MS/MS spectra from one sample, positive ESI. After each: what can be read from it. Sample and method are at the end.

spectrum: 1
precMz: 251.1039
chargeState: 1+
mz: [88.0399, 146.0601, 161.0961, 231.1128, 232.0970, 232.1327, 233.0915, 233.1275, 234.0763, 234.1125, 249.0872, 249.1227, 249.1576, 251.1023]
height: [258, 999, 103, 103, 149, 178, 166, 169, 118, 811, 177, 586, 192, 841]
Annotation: Ion formula probably C12H15N2O4+. Retention time: 2.6 min.

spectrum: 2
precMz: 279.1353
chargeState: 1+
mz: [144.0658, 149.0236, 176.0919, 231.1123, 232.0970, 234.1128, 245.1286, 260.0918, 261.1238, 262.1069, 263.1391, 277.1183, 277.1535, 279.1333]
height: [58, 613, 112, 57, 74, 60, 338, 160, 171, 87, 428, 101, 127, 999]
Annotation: The ion is C14H19N2O4+. Retention time: 2.7 min.

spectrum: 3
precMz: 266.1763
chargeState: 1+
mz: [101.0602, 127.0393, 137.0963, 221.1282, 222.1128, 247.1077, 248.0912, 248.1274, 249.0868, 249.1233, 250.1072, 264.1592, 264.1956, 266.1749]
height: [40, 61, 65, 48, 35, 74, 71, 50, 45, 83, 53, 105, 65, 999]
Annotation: Ion formula probably C15H24NO3+. Retention time: 2.7 min.

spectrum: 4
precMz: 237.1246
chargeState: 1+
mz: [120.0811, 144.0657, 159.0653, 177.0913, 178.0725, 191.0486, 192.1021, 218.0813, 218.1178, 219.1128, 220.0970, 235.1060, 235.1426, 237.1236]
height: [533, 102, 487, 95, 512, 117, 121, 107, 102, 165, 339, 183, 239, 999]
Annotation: Ion formula probably C12H17N2O3+. Estimated probability 0.84. Retention time: 2.6 min.
Assigned peaks: m/z 237.1236 C12H17N2O3+ precursor; m/z 220.0970 C12H14NO3+ (loss of NH3); m/z 219.1128 C12H15N2O2+ (loss of H2O); m/z 192.1021 C11H14NO2+ (loss of CH3NO); m/z 177.0913 C11H13O2+ (loss of CH4N2O); m/z 144.0657 C6H10NO3+ (loss of C6H7N); m/z 120.0811 C8H10N+

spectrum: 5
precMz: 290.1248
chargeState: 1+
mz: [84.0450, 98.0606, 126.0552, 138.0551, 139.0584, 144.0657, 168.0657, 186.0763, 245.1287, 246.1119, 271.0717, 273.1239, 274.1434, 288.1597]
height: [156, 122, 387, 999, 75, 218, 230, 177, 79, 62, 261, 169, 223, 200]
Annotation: Ion C12H20NO7+, likely [M+H]+ of C12H19NO7; structure open. Estimated probability 0.73. Retention time: 2.7 min.
Structure candidates for C12H19NO7 [M+H]+, most likely first: CC(=O)N(C(=O)C1CC1)C1C(O)OC(CO)C(O)C1O (in silico) (0.11); C=C(C)C(=O)N(C(C)=O)C1C(O)OC(CO)C(O)C1O (in silico) (0.03); not listed (0.86)
Assigned peaks: m/z 186.0763 C8H12NO4+; m/z 168.0657 C8H10NO3+; m/z 144.0657 C6H10NO3+; m/z 138.0551 C7H8NO2+; m/z 126.0552 C6H8NO2+; m/z 98.0606 C5H8NO+; m/z 84.0450 C4H6NO+

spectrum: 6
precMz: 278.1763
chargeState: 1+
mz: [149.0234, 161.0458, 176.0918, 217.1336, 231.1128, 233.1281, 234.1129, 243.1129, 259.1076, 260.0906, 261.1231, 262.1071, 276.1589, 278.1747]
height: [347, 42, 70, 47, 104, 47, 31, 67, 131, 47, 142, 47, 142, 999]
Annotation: Ion formula probably C16H24NO3+. Retention time: 2.6 min.

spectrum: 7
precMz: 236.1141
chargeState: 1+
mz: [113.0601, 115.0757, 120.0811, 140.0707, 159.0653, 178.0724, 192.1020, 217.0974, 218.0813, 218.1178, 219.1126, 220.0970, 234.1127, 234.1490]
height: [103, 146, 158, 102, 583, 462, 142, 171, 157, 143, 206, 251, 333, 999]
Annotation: The ion is C9H18NO6+. A better scan would help confirm this. Retention time: 2.6 min.

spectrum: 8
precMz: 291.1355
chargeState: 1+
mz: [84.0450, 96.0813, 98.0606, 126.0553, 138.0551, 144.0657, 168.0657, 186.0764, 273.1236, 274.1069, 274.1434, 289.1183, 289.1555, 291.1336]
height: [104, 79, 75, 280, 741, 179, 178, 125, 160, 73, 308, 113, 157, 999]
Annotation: Ion formula probably C15H19N2O4+. Estimated probability 0.84. Retention time: 2.7 min.
Assigned peaks: m/z 291.1336 C15H19N2O4+ precursor; m/z 274.1069 C15H16NO4+ (loss of NH3); m/z 273.1236 C15H17N2O3+ (loss of H2O); m/z 186.0764 C8H12NO4+; m/z 168.0657 C8H10NO3+; m/z 144.0657 C6H10NO3+; m/z 138.0551 C7H8NO2+; m/z 126.0553 C6H8NO2+; m/z 98.0606 C5H8NO+; m/z 96.0813 C6H10N+; m/z 84.0450 C4H6NO+

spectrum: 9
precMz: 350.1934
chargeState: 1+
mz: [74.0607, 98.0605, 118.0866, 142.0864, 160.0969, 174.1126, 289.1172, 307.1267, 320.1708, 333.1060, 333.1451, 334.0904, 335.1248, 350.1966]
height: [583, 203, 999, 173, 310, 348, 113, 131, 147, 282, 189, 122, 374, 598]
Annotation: By mass alone: 118.0866 C5H12NO2+, 98.0605 C5H8NO+, 74.0607 C3H8NO+. No formula scored well. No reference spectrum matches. Retention time: 2.6 min.

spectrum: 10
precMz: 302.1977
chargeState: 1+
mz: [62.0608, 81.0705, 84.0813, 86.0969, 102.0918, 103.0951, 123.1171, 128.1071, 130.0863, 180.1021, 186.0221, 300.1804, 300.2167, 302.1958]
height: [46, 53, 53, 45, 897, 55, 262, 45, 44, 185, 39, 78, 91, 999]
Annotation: [M+H]+ of C15H27NO5; best candidate, uncertain: CC1(C)CC(OC(=O)CCC(=O)O)CC(C)(C)N1CCO. Estimated probability 0.59. Retention time: 2.7 min.
Structure candidates for C15H27NO5 [M+H]+, most likely first: CC1(C)CC(OC(=O)CCC(=O)O)CC(C)(C)N1CCO (0.59); CC1(C)CC(O)CC(C)(C)N1CCOC(=O)CCC(=O)O (0.05); CCON1C(C)(C)CC(OC(=O)CCC(=O)O)CC1(C)C (0.04); CC(O)N1C(C)(C)CC(OC(=O)CCC(=O)O)CC1(C)C (0.03); not listed (0.29)
Assigned peaks: m/z 302.1958 C15H28NO5+ precursor; m/z 130.0863 C6H12NO2+; m/z 128.1071 C7H14NO+; m/z 123.1171 C9H15+; m/z 102.0918 C5H12NO+; m/z 86.0969 C5H12N+; m/z 84.0813 C5H10N+; m/z 81.0705 C6H9+; m/z 62.0608 C2H8NO+

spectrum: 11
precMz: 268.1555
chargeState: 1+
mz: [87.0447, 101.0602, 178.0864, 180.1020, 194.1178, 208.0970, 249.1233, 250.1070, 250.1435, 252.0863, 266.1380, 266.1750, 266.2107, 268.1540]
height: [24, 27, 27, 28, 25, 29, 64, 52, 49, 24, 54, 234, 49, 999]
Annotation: Ion formula probably C14H22NO4+. Retention time: 2.6 min.

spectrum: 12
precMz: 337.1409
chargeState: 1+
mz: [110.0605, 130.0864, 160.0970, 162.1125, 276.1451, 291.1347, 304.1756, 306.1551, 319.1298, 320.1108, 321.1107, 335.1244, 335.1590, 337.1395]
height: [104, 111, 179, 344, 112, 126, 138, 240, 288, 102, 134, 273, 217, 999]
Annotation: Ion formula probably C16H21N2O6+. Estimated probability 0.73. Retention time: 2.6 min.
Assigned peaks: m/z 337.1395 C16H21N2O6+ precursor; m/z 321.1107 C15H17N2O6+ (loss of CH4); m/z 319.1298 C16H19N2O5+ (loss of H2O); m/z 291.1347 C15H19N2O4+ (loss of CH2O2); m/z 162.1125 C7H16NO3+; m/z 160.0970 C7H14NO3+; m/z 130.0864 C6H12NO2+; m/z 110.0605 C6H8NO+

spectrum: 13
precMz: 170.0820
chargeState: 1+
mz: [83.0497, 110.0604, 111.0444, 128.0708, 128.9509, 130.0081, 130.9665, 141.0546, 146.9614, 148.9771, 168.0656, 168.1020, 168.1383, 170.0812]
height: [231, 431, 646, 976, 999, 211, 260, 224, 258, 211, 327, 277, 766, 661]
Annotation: The ion is C8H12NO3+. Estimated probability 0.99. Retention time: 2.6 min.
Assigned peaks: m/z 170.0812 C8H12NO3+ precursor; m/z 141.0546 C7H9O3+ (loss of CH3N); m/z 128.0708 C6H10NO2+ (loss of C2H2O); m/z 111.0444 C6H7O2+ (loss of C2H5NO); m/z 110.0604 C6H8NO+ (loss of C2H4O2); m/z 83.0497 C5H7O+ (loss of C3H5NO2)

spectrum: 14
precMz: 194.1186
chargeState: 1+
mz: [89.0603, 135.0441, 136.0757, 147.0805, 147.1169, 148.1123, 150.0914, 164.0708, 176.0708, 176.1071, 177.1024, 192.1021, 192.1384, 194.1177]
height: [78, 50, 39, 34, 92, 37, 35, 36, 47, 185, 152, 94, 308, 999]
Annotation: Ion C11H16NO2+, likely [M+H]+ of C11H15NO2; structure open. Retention time: 2.6 min.

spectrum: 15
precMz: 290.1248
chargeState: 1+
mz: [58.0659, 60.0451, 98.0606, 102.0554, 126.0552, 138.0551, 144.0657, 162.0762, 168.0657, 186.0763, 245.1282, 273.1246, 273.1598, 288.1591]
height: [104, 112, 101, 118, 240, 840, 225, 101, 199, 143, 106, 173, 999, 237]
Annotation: Ion C12H20NO7+, likely [M+H]+ of C12H19NO7; structure open. Estimated probability 0.82. Retention time: 2.6 min.
Assigned peaks: m/z 186.0763 C8H12NO4+; m/z 168.0657 C8H10NO3+; m/z 162.0762 C6H12NO4+; m/z 144.0657 C6H10NO3+; m/z 138.0551 C7H8NO2+; m/z 126.0552 C6H8NO2+; m/z 102.0554 C4H8NO2+; m/z 98.0606 C5H8NO+; m/z 60.0451 C2H6NO+; m/z 58.0659 C3H8N+

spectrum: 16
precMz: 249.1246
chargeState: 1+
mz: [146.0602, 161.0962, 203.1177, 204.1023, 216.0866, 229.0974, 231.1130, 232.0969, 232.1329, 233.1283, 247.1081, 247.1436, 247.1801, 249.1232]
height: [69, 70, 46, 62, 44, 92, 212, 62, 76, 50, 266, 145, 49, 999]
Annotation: Ion C13H17N2O3+, likely [M+H]+ of C13H16N2O3; structure open. Retention time: 2.7 min.

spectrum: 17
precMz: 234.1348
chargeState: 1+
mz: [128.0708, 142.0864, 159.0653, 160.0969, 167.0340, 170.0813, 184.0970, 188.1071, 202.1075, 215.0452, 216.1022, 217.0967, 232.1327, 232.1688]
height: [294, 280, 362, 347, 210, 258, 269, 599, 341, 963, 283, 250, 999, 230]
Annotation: Ion formula probably C10H20NO5+. Retention time: 2.6 min.

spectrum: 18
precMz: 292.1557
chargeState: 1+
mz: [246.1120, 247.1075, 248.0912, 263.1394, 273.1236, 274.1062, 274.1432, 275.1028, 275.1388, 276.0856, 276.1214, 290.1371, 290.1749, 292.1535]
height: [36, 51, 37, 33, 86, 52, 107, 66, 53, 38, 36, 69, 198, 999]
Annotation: No formula scored well. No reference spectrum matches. Retention time: 2.7 min.

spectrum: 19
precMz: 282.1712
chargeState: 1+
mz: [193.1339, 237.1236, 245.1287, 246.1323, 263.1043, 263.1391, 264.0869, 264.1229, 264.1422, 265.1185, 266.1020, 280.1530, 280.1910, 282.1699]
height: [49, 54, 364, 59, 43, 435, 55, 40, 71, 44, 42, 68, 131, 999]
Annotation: Ion formula probably C15H24NO4+. Retention time: 2.7 min.

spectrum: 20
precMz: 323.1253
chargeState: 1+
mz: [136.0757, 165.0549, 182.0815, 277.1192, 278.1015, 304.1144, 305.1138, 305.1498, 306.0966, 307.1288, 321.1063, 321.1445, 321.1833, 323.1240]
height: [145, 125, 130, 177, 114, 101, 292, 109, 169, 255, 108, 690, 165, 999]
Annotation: Ion formula probably C15H19N2O6+. Estimated probability 0.64. Retention time: 2.7 min.
Assigned peaks: m/z 323.1240 C15H19N2O6+ precursor; m/z 306.0966 C15H16NO6+ (loss of NH3); m/z 305.1138 C15H17N2O5+ (loss of H2O); m/z 278.1015 C14H16NO5+ (loss of CH3NO); m/z 277.1192 C14H17N2O4+ (loss of CH2O2); m/z 182.0815 C9H12NO3+; m/z 165.0549 C9H9O3+; m/z 136.0757 C8H10NO+

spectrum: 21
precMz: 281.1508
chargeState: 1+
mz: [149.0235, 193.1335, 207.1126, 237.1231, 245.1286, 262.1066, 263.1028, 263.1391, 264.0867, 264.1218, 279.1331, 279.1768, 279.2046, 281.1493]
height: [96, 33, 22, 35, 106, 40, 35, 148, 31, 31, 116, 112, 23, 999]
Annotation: Ion formula probably C14H21N2O4+. Estimated probability 0.75. Retention time: 2.7 min.
Assigned peaks: m/z 281.1493 C14H21N2O4+ precursor; m/z 263.1391 C14H19N2O3+ (loss of H2O); m/z 245.1286 C14H17N2O2+ (loss of 2 H2O); m/z 237.1231 C12H17N2O3+ (loss of C2H4O); m/z 207.1126 C11H15N2O2+ (loss of C3H6O2); m/z 193.1335 C11H17N2O+ (loss of C3H4O3); m/z 149.0235 C8H5O3+

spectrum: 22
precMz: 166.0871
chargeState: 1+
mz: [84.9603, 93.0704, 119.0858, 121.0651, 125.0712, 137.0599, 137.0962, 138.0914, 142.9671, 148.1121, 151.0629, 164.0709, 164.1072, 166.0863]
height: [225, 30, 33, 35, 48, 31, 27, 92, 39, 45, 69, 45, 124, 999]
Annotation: The ion is C9H12NO2+. Retention time: 2.7 min.

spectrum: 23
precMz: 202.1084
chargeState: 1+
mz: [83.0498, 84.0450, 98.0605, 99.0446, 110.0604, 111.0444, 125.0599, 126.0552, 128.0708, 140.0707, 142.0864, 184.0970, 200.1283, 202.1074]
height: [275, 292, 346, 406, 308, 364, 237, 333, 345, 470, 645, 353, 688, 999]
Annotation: The ion is C9H16NO4+. Estimated probability 0.97. Retention time: 2.6 min.
Assigned peaks: m/z 202.1074 C9H16NO4+ precursor; m/z 184.0970 C9H14NO3+ (loss of H2O); m/z 142.0864 C7H12NO2+ (loss of C2H4O2); m/z 140.0707 C7H10NO2+ (loss of C2H6O2); m/z 128.0708 C6H10NO2+ (loss of C3H6O2); m/z 126.0552 C6H8NO2+ (loss of C3H8O2); m/z 125.0599 C7H9O2+ (loss of C2H7NO2); m/z 111.0444 C6H7O2+ (loss of C3H9NO2); m/z 110.0604 C6H8NO+ (loss of C3H8O3); m/z 99.0446 C5H7O2+; m/z 98.0605 C5H8NO+; m/z 84.0450 C4H6NO+; m/z 83.0498 C5H7O+

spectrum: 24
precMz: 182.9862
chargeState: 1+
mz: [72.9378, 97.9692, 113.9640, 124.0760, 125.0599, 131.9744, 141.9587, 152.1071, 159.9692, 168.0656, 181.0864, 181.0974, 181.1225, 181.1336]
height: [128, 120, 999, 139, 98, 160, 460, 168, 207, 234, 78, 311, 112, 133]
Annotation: Reads as inorganic or metal-containing ion. A better scan would help confirm this. Estimated probability 0.78. Retention time: 2.6 min.

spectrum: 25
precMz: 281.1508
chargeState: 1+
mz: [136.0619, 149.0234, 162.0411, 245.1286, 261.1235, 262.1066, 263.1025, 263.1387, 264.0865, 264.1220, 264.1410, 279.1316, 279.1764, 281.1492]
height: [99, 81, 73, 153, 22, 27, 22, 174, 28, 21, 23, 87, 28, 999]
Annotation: Ion formula probably C14H21N2O4+. Estimated probability 0.75. Retention time: 2.6 min.
Assigned peaks: m/z 281.1492 C14H21N2O4+ precursor; m/z 263.1387 C14H19N2O3+ (loss of H2O); m/z 245.1286 C14H17N2O2+ (loss of 2 H2O); m/z 149.0234 C8H5O3+

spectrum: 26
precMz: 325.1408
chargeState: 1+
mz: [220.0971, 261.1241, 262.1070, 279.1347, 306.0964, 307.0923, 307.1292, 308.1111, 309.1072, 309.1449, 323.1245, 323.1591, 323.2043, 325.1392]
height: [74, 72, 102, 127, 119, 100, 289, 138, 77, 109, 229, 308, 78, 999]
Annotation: The ion is C15H21N2O6+. Estimated probability 0.91. Retention time: 2.5 min.
Assigned peaks: m/z 325.1392 C15H21N2O6+ precursor; m/z 309.1072 C14H17N2O6+ (loss of CH4); m/z 307.1292 C15H19N2O5+ (loss of H2O); m/z 279.1347 C14H19N2O4+ (loss of CH2O2); m/z 262.1070 C14H16NO4+ (loss of CH5NO2); m/z 261.1241 C14H17N2O3+ (loss of CH2O2 + H2O); m/z 220.0971 C12H14NO3+

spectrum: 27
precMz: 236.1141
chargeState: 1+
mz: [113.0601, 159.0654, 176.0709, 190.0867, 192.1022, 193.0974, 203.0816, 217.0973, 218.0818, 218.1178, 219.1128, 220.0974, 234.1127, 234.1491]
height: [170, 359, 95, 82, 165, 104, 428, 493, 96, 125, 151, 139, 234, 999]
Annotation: The ion is C9H18NO6+. A better scan would help confirm this. Retention time: 2.7 min.

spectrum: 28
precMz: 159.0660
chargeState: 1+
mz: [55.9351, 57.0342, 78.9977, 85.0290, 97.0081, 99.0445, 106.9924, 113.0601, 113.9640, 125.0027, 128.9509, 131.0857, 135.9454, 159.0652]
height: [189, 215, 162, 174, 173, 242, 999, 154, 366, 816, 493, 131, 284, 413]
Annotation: Ion formula probably C7H11O4+. A better scan would help confirm this. Much of the strong signal is not assigned to this ion. Retention time: 2.6 min.

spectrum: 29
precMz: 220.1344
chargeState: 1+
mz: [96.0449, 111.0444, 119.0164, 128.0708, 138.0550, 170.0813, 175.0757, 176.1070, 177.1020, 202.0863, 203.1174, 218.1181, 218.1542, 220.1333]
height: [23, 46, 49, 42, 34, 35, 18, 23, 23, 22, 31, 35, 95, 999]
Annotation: Ion formula probably C13H18NO2+. Estimated probability 0.58. Retention time: 2.7 min.
Assigned peaks: m/z 220.1333 C13H18NO2+ precursor; m/z 176.1070 C11H14NO+ (loss of C2H4O); m/z 175.0757 C11H11O2+ (loss of C2H7N); m/z 138.0550 C7H8NO2+ (loss of C6H10); m/z 128.0708 C6H10NO2+ (loss of C7H8); m/z 111.0444 C6H7O2+; m/z 96.0449 C5H6NO+

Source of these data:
Listed for the study as a whole: Synechococcus, environmental samples
Mass spectrometer: Q Exactive HF-X
Preparation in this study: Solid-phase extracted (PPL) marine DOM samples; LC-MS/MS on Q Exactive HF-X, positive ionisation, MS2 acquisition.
Study design: Interlaboratory comparison of LC-MS analysis of marine dissolved organic matter and algal extracts. Runs are replicate injections of DOM samples and blanks from one lab in positive mode.
Method: positive mode, MS2, Q Exactive HF-X
Data set: DOM Interlab-LCMS 2021 - lab 18
Accession: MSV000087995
